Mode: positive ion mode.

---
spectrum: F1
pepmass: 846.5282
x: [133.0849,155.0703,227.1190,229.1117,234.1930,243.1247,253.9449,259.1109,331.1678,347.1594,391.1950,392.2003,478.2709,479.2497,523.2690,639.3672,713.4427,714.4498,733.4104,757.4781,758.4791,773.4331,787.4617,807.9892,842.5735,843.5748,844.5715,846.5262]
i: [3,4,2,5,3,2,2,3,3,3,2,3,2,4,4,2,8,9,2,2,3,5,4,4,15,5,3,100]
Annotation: Tentative composition C36H80NO20+. This ion alone may not settle the call. RT 13.9 min.

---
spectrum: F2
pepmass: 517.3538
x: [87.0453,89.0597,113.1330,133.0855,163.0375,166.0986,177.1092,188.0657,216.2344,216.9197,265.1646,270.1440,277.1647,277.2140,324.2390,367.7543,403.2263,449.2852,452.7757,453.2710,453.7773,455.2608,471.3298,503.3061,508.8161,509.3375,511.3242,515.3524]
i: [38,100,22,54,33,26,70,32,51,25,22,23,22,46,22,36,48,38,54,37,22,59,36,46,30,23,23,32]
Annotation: Low-mass fragments fit 133.0855 C6H13O3+, 113.1330 C8H17+, 89.0597 C4H9O2+. Often a marker: 133.0855 (polyethylene glycol unit), 89.0597 (polyethylene glycol unit); isomers are possible. RT 13.9 min.

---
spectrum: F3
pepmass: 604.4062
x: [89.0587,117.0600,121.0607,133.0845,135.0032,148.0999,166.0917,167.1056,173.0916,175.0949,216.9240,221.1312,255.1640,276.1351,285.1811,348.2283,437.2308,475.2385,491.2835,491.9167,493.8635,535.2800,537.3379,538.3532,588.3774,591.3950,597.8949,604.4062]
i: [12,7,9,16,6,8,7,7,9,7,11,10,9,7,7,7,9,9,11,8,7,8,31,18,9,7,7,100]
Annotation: Tentative composition C28H62NO10S+. This spectrum alone may not be enough to confirm it. RT 13.9 min.

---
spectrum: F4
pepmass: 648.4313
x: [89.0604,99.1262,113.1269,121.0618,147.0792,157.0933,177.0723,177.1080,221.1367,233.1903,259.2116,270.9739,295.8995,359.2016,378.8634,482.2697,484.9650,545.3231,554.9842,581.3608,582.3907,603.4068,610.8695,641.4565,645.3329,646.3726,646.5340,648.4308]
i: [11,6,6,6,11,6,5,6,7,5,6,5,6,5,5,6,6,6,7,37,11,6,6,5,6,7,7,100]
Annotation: Tentative composition C33H62NO11+. This spectrum alone may not be enough to confirm it. RT 13.9 min.

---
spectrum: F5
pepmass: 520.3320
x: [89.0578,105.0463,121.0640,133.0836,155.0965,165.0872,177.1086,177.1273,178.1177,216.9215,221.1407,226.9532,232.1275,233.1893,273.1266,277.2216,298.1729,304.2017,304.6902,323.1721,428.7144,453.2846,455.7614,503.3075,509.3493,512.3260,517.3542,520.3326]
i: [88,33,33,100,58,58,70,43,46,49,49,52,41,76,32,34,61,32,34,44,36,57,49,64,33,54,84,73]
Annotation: Tentative composition C22H50NO12+. A better scan would help confirm this. Much of the strong signal is not assigned to this ion. RT 14.0 min.

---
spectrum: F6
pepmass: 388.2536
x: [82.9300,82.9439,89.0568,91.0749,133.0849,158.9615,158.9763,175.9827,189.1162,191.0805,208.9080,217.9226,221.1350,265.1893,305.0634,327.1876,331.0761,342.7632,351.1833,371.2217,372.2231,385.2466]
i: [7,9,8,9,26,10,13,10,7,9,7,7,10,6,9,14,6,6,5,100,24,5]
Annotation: Tentative composition C16H38NO9+. A better scan would help confirm this. RT 14.0 min.

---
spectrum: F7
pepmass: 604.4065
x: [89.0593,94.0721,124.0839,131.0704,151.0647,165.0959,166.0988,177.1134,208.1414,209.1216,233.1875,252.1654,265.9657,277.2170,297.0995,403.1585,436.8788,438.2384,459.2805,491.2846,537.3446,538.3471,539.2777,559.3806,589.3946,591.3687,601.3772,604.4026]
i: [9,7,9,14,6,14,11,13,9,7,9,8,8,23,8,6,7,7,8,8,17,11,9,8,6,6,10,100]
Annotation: Low-mass fragments fit 131.0704 C6H11O3+, 89.0593 C4H9O2+. Often a marker: 89.0593 (polyethylene glycol unit); isomers are possible. RT 14.0 min.

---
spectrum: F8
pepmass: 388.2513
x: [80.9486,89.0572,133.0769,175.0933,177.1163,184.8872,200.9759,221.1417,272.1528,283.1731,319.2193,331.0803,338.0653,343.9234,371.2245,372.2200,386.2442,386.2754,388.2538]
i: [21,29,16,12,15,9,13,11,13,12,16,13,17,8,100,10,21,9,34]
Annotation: Tentative composition C16H38NO9+. A better scan would help confirm this. RT 14.0 min.

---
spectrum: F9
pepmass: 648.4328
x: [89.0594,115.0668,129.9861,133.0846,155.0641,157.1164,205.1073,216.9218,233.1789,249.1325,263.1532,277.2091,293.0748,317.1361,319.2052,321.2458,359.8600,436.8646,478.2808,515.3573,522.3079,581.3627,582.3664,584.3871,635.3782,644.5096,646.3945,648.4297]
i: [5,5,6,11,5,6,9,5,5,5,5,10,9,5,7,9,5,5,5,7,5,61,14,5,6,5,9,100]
label: ["C4H9O2+",null,null,"C6H13O3+",null,null,"C9H17O5+",null,null,"C11H21O6+",null,null,"C10H15NO9+•","C18H21O5+","C23H27O+","C23H31N+•",null,null,null,"C28H51O8+",null,"C32H53O9+ loss of CH9NO2",null,null,null,null,null,"precursor"]
Annotation: Tentative composition C33H62NO11+. This spectrum alone may not be enough to confirm it. RT 14.0 min.

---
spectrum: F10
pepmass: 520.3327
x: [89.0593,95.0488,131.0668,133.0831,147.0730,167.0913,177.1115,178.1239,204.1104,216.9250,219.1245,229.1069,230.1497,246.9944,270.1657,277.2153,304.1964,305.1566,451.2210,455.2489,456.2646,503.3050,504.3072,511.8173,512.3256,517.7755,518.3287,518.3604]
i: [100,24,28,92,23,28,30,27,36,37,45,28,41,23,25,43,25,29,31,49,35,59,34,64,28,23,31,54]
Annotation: Tentative composition C22H50NO12+. Much of the strong signal is not assigned to this ion. RT 14.0 min.

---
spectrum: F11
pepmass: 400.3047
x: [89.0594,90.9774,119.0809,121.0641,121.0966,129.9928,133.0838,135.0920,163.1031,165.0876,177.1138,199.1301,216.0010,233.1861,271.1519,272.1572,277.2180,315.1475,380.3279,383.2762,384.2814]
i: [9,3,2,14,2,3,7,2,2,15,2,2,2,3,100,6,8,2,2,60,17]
label: [null,null,null,"C8H9O+",null,null,null,null,null,null,null,null,null,null,"C14H23O5+",null,null,null,null,"C22H39O5+ loss of NH3",null]
Annotation: Ion formula C22H42NO5+; adduct and structure open. A better scan would help confirm this. RT 14.0 min.

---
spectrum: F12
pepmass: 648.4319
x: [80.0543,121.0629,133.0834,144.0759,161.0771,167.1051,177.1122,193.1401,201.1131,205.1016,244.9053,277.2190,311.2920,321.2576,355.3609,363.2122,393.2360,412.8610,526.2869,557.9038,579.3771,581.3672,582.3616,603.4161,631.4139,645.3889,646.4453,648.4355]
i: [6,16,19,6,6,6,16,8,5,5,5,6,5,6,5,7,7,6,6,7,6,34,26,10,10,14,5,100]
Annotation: Low-mass fragments fit 144.0759 C5H10N3O2+. RT 14.0 min.

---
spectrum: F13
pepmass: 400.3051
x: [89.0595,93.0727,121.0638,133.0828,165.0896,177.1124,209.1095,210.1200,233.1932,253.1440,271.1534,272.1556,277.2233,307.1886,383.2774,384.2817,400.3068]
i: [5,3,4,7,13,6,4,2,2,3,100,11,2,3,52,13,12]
label: [null,null,null,null,"C10H13O2+",null,null,null,null,null,"C14H23O5+",null,null,null,"C22H39O5+ loss of NH3",null,"precursor"]
Annotation: Tentatively Triton X-45(n=4), CC(C)(C)CC(C)(C)c1ccc(OCCOCCOCCOCCO)cc1 (C22H38O5, [M+NH4]+). Class: Benzene and substituted derivatives. RT 14.0 min.
Possible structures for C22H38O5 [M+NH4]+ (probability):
- 66% Triton X-45(n=4), CC(C)(C)CC(C)(C)c1ccc(OCCOCCOCCOCCO)cc1
- 3% CCCCCC(C)(C)c1ccc(OCCOCCOCCOCCO)cc1
- 31% not listed

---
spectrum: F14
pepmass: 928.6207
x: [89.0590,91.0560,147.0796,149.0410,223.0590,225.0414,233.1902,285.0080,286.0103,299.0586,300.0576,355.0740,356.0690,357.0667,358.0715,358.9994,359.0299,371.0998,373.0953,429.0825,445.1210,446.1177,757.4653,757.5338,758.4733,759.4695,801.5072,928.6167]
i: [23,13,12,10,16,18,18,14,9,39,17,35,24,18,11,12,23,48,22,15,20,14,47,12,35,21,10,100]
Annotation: Low-mass fragments fit 89.0590 C4H9O2+. Often a marker: 89.0590 (polyethylene glycol unit); isomers are possible. RT 14.0 min.

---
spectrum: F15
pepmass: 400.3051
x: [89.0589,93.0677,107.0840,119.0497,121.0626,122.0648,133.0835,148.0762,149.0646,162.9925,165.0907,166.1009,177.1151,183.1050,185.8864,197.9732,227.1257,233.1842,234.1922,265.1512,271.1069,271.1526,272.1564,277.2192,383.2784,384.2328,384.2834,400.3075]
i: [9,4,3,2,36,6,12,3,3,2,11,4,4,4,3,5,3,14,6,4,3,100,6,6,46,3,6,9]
label: [null,null,null,null,null,null,null,null,null,null,"C10H13O2+",null,null,null,null,null,null,null,null,null,null,"C14H23O5+",null,null,"C22H39O5+ loss of NH3",null,null,"precursor"]
Annotation: Tentatively Triton X-45(n=4), CC(C)(C)CC(C)(C)c1ccc(OCCOCCOCCOCCO)cc1 (C22H38O5, [M+NH4]+). Class: Benzene and substituted derivatives. A better scan would help confirm this. RT 14.1 min.
Possible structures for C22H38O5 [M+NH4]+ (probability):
- 52% Triton X-45(n=4), CC(C)(C)CC(C)(C)c1ccc(OCCOCCOCCOCCO)cc1
- 48% not listed

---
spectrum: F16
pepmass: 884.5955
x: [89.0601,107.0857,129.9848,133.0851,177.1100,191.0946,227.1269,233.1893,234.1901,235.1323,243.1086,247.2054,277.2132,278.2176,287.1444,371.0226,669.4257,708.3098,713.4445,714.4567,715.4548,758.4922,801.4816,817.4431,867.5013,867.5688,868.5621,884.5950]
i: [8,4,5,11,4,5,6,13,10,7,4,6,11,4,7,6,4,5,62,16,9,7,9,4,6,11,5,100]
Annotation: Losses from the precursor: NH3 to 867.5688. Low-mass fragments fit 107.0857 C8H11+, 89.0601 C4H9O2+. RT 14.1 min.

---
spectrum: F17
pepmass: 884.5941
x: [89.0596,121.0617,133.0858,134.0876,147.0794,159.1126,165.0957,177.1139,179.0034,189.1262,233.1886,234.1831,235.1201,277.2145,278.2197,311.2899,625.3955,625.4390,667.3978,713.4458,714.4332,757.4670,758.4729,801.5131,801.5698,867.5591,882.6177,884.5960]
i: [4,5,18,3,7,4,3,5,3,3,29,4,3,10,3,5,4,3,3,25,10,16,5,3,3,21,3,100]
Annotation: Low-mass fragments fit 133.0858 C6H13O3+, 89.0596 C4H9O2+. Often a marker: 133.0858 (polyethylene glycol unit), 89.0596 (polyethylene glycol unit); isomers are possible. RT 14.1 min.

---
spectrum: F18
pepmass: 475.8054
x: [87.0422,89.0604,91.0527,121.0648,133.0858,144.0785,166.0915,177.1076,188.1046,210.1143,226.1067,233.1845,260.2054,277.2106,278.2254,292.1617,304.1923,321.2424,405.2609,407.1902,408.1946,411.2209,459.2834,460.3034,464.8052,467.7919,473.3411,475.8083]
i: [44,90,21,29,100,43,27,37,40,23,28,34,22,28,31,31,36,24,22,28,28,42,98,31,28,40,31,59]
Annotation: Low-mass fragments fit 133.0858 C6H13O3+, 121.0648 C8H9O+. Often a marker: 133.0858 (polyethylene glycol unit); isomers are possible. RT 14.1 min.

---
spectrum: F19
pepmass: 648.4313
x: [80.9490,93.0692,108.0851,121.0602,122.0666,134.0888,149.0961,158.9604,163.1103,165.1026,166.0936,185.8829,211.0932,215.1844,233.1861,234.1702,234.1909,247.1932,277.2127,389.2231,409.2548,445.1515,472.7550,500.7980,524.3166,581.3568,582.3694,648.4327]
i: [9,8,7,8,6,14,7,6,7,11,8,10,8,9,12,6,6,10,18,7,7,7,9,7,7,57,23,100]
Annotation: Low-mass fragments fit 149.0961 C10H13O+, 93.0692 C7H9+. RT 14.1 min.

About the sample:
Sample origin: Citrus sinensis
Instrument: maXis 4G
Extract: ethanol (100%)
Material: leaf
Title: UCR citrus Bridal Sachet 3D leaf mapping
